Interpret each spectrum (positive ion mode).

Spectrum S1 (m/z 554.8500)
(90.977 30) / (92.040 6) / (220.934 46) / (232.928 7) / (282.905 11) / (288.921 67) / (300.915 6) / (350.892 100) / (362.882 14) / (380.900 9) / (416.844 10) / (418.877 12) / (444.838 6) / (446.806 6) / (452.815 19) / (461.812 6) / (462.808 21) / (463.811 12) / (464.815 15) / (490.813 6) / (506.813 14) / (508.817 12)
Likely inorganic or metal-containing ion. Estimated probability 0.80. Observed at 349 s.

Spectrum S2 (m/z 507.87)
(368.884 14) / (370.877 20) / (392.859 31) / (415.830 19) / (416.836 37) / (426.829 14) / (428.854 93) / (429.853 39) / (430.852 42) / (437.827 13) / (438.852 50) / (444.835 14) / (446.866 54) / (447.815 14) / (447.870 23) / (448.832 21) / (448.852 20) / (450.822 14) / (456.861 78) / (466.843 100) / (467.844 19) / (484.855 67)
Likely inorganic or metal-containing ion. Estimated probability 0.80. Observed at 339 s.

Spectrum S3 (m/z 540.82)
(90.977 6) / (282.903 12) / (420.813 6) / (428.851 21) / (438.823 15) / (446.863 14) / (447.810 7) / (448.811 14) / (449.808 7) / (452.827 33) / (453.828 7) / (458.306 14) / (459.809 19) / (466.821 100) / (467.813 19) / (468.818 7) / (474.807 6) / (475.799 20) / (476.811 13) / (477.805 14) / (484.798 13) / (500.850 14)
Likely inorganic or metal-containing ion. A better scan would help confirm this. Estimated probability 0.78. Observed at 347 s.

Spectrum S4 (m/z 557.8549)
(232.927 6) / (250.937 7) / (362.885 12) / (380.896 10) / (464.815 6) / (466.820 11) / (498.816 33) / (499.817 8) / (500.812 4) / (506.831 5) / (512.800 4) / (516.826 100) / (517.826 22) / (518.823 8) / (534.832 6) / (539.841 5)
Likely inorganic or metal-containing ion. Estimated probability 0.80. Observed at 348 s.

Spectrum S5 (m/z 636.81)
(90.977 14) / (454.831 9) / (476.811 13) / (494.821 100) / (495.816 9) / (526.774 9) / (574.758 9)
Likely inorganic or metal-containing ion. Estimated probability 0.80. Observed at 344 s.

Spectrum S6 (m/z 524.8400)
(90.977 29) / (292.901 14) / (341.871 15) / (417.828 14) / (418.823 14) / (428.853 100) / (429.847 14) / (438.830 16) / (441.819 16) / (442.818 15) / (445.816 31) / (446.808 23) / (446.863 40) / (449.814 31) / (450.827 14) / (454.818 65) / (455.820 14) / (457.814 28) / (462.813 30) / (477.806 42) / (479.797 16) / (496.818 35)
Likely inorganic or metal-containing ion. Estimated probability 0.65. Observed at 349 s.

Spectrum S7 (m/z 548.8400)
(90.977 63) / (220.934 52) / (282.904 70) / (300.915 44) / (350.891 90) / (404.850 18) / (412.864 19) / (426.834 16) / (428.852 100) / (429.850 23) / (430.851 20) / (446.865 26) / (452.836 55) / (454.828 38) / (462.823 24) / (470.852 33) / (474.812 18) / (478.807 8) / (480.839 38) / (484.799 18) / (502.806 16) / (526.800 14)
Likely inorganic or metal-containing ion. Estimated probability 0.80. Observed at 336 s.

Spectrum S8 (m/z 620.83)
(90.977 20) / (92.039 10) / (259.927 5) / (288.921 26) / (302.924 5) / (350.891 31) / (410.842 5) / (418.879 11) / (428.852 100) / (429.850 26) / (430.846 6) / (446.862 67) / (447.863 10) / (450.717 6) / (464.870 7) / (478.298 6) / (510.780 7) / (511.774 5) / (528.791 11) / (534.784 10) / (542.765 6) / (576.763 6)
Likely inorganic or metal-containing ion. Estimated probability 0.80. Observed at 343 s.

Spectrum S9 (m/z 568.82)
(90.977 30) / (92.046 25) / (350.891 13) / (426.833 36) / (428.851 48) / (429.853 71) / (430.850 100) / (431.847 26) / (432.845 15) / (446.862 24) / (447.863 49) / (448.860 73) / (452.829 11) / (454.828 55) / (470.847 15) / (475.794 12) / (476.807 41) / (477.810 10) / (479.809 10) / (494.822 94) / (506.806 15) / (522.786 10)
Likely inorganic or metal-containing ion. Estimated probability 0.80. Observed at 345 s.

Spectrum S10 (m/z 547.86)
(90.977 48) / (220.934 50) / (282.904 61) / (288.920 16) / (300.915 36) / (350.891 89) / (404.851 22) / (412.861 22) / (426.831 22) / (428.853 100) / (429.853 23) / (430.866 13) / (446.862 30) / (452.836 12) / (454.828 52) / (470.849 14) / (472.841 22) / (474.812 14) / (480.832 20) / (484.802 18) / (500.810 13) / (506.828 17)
Likely inorganic or metal-containing ion. Estimated probability 0.80. Observed at 337 s.

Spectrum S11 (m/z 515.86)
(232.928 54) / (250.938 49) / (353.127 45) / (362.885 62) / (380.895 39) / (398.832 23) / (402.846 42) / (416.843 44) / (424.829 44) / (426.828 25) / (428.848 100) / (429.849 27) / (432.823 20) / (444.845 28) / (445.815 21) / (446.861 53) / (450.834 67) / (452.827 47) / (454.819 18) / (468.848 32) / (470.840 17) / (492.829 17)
Likely inorganic or metal-containing ion. Estimated probability 0.80. Observed at 339 s.

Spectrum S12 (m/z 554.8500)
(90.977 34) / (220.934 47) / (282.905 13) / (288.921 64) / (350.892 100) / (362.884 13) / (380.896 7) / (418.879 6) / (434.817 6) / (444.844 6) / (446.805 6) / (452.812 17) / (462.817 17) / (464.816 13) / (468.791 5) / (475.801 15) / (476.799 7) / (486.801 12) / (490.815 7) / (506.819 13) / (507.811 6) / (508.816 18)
Likely inorganic or metal-containing ion. Estimated probability 0.80. Observed at 340 s.

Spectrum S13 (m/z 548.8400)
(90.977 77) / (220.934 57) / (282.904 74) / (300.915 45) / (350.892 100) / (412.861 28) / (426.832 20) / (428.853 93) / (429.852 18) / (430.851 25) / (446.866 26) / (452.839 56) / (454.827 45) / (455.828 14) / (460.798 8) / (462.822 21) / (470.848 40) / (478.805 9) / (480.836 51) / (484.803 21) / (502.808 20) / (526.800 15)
Likely inorganic or metal-containing ion. Estimated probability 0.80. Observed at 342 s.

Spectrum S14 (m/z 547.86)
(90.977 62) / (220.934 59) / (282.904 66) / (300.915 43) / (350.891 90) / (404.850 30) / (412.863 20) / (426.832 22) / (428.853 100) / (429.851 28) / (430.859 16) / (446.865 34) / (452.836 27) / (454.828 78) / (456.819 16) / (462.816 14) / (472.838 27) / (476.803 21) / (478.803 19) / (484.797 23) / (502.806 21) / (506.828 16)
Likely inorganic or metal-containing ion. Estimated probability 0.80. Observed at 346 s.

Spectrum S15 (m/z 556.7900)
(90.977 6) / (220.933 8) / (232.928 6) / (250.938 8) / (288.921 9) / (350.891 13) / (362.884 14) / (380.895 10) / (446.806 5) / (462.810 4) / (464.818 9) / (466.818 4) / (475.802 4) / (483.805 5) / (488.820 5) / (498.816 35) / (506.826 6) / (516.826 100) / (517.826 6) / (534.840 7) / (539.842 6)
Likely inorganic or metal-containing ion. Estimated probability 0.80. Observed at 343 s.

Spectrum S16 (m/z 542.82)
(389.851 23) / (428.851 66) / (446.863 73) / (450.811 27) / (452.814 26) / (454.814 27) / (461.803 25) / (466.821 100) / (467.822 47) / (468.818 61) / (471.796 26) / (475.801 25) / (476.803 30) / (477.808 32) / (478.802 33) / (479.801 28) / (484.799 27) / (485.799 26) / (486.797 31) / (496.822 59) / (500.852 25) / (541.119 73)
Likely inorganic or metal-containing ion. Estimated probability 0.80. Observed at 341 s.

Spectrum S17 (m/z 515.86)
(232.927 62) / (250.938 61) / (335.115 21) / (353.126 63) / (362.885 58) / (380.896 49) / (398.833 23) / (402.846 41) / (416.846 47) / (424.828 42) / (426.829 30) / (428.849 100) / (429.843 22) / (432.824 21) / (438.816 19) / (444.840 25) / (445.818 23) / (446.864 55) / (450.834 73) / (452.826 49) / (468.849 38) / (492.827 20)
Likely inorganic or metal-containing ion. Estimated probability 0.80. Observed at 345 s.

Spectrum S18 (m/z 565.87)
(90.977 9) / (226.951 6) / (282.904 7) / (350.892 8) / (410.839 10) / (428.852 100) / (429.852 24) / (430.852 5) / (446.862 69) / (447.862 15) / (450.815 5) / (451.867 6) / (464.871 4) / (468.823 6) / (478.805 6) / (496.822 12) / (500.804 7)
Likely inorganic or metal-containing ion. Estimated probability 0.80. Observed at 340 s.

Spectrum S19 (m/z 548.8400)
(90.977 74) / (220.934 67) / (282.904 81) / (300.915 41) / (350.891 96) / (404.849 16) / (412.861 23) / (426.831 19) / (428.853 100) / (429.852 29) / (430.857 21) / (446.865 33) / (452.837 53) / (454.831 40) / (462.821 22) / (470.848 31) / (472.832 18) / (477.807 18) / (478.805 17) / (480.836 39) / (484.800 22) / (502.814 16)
Likely inorganic or metal-containing ion. Estimated probability 0.80. Observed at 348 s.

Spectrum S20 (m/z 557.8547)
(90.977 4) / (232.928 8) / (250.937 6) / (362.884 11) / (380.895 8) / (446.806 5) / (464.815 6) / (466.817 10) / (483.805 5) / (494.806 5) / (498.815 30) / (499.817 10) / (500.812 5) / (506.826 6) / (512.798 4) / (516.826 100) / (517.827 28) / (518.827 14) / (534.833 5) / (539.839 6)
Likely inorganic or metal-containing ion. Estimated probability 0.80. Observed at 336 s.

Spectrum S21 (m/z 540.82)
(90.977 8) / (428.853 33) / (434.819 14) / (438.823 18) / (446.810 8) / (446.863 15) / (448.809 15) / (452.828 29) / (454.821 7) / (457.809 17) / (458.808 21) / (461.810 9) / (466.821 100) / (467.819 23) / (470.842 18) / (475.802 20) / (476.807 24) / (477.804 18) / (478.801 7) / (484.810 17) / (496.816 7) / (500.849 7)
Likely inorganic or metal-containing ion. Estimated probability 0.80. Observed at 337 s.

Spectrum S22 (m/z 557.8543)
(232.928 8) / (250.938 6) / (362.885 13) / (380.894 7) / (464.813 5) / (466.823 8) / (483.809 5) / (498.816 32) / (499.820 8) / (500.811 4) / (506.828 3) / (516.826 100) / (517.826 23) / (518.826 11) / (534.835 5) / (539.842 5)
Likely inorganic or metal-containing ion. Estimated probability 0.80. Observed at 342 s.

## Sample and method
Organism: Nostoc punctiforme
MS platform: Q Exactive
Preparation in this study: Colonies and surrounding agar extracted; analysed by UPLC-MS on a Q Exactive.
Strain: ATCC 29133 (PCC 73102)
Genotype: pks2 knockout
Extract: colony and surrounding agar
Dataset: Nostoc punctiforme ATCC 29133
